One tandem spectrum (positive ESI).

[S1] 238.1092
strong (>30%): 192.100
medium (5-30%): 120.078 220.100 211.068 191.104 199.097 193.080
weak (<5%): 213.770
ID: Composition C12H16NO4+; not identified further. This scan alone may not settle the call. tR 177 s.

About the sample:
Organism: Homo sapiens
Mass spectrometer: maXis
Study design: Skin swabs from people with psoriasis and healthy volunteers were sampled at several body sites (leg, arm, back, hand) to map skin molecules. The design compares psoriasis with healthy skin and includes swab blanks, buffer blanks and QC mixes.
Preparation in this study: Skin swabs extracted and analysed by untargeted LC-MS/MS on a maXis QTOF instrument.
Clinical group: psoriasis
Material: skin swab
Data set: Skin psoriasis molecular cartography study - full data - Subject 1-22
